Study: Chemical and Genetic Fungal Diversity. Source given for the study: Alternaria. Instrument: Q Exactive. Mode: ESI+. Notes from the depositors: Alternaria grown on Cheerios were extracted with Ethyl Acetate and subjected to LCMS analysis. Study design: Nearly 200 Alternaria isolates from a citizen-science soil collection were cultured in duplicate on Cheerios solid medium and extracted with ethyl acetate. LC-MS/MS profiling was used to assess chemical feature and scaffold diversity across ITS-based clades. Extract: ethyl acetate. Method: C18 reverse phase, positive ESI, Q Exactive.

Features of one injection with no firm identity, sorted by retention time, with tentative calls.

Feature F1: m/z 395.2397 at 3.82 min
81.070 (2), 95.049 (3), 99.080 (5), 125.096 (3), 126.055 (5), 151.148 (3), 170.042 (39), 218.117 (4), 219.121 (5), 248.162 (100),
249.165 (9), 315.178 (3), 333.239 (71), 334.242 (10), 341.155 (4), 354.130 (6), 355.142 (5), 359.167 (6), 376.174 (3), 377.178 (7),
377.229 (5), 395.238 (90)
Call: Likely formula C20H36O6 ([M+Na]+, ion C20H36NaO6+). A better scan would help confirm this. Confidence 0.83.
Structure candidates for C20H36O6 [M+Na]+, most likely first: CCC1OC(=O)C(C)C(O)C(C)C(O)C(C)CC(C)C(=O)CC(O)C1C 12%; CCC1OC(=O)CC(O)C(C)C(O)C(C)CC(C)C(=O)C(C)C(O)C1C 10%; 8,8a-Deoxyoleandolide, CC1CC(C)C(O)C(C)C(O)C(C)C(=O)OC(C)C(C)C(O)C(C)C1=O 10%; other 68%

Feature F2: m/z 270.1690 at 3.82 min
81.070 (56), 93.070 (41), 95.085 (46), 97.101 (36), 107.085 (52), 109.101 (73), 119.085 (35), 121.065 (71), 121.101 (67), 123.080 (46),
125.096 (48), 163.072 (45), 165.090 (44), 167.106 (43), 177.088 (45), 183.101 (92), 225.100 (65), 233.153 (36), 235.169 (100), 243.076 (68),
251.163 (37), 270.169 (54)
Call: The ion is C14H24NO4+. Another ion of the same compound would help confirm this. Confidence 0.97.

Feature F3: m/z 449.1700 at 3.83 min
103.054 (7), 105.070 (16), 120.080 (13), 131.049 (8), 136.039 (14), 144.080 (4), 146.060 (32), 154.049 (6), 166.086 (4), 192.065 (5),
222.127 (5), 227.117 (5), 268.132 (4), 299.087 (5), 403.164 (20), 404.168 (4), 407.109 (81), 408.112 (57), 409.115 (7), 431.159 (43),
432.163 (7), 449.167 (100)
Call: Fragments: 431.159 C25H23N2O5+, 403.164 C24H23N2O4+, 146.060 C9H8NO+. Ion formula probably C25H25N2O6+.

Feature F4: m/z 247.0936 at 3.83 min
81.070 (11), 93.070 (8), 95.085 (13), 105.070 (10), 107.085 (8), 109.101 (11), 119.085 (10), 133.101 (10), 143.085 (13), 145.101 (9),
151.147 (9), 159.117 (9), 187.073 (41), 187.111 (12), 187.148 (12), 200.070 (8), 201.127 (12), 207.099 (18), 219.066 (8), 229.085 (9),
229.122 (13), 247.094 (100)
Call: Likely formula C12H16O4 ([M+Na]+, ion C12H16NaO4+). Confidence 0.87.

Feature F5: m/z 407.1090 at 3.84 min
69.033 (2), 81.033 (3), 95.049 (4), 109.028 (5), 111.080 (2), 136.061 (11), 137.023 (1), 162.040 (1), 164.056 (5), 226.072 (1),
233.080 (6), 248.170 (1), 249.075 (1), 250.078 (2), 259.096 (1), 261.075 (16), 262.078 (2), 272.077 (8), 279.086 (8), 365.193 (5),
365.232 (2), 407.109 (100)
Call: Likely formula C21H20O7 ([M+Na]+, ion C21H20NaO7+). Another ion of the same compound would help confirm this. Confidence 0.75.

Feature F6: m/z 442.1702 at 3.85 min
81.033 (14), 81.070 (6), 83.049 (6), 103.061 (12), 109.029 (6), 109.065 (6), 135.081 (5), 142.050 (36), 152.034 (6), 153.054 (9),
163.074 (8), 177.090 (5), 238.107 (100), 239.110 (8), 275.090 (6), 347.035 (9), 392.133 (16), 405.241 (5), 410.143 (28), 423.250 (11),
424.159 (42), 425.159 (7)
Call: Main product ions: 424.159 C20H26NO9+, 410.143 C19H24NO9+, 238.107 C12H16NO4+, 142.050 C6H8NO3+. Likely formula C20H27NO10 ([M+H]+, ion C20H28NO10+). Confidence 0.75.

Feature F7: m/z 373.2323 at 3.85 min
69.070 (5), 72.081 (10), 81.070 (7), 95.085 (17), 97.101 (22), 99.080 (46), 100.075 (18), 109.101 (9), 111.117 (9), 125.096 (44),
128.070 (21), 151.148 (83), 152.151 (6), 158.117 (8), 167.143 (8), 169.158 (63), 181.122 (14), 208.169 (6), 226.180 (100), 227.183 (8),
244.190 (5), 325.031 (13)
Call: Ion formula probably C18H33N2O6+. Another ion of the same compound would help confirm this. Confidence 0.61.

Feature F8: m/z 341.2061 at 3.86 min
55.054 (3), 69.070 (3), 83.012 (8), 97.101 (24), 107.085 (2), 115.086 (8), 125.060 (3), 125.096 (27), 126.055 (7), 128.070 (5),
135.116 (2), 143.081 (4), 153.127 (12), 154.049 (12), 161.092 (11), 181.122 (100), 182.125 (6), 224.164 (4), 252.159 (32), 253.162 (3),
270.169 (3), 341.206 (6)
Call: Main product ions: 252.159 C14H22NO3+, 181.122 C11H17O2+. Ion formula probably C17H29N2O5+. Confidence 0.56.

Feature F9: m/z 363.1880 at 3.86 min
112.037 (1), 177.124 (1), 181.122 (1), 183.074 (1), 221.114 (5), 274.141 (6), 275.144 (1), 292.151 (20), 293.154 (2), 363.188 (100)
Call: Ion formula probably C17H28N2NaO5+. Confidence 0.68.

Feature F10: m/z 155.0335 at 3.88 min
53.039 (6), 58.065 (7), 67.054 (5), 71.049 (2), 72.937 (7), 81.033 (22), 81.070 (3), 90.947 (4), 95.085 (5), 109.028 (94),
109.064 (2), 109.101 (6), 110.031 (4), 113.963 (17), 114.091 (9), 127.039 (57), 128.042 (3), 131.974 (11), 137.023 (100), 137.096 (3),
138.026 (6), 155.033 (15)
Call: Main product ions: 137.023 C7H5O3+, 109.028 C6H5O2+. Likely formula C7H6O4 ([M+H]+, ion C7H7O4+). Confidence 0.90.

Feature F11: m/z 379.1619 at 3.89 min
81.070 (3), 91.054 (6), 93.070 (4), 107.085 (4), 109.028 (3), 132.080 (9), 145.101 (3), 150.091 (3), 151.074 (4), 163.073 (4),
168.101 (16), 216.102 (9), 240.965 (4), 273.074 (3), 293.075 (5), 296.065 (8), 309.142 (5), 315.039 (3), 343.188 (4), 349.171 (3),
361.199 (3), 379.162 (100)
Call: Ion formula probably C17H28KN2O5+. Another ion of the same compound would help confirm this. Confidence 0.72.

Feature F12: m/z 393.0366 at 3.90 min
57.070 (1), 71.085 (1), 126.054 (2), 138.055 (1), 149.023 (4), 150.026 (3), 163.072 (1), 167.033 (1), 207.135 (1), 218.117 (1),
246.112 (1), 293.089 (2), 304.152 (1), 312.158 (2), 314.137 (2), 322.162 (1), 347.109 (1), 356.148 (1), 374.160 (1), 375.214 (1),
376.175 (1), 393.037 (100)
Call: Small ions: 138.055 C7H8NO2+, 126.054 C6H8NO2+, 71.085 C5H11+, 57.070 C4H9+.

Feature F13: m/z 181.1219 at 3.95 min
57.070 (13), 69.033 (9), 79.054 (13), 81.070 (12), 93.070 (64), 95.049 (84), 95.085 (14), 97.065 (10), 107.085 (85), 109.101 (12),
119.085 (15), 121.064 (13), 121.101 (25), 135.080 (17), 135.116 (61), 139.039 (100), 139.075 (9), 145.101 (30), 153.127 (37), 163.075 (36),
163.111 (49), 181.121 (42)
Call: Assigned ions: 135.116 C10H15+, 107.085 C8H11+, 95.049 C6H7O+, 93.070 C7H9+. Likely formula C11H16O2 ([M+H]+, ion C11H17O2+). Confidence 0.72.

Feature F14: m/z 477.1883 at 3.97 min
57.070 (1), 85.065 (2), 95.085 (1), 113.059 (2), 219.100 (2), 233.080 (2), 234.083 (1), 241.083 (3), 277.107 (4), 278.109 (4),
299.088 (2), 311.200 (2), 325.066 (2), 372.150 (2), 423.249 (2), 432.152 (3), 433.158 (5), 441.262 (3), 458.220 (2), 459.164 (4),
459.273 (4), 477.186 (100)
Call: Reads as calcium adduct ion (CaC16H38N2O9Cl+). Confidence 0.51.

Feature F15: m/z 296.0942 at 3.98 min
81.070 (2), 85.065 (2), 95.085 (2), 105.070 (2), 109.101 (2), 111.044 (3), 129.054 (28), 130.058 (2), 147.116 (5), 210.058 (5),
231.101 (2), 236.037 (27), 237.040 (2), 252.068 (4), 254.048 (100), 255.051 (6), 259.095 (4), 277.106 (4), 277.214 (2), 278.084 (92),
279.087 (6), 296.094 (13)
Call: Formula candidates: C14H18NO4S+, score 0.90. The first would be C14H17NO4S as [M+H]+. Losses from the precursor: H2O to 278.084, C3H6 to 254.048. Small ions: 129.054 C6H9O3+.
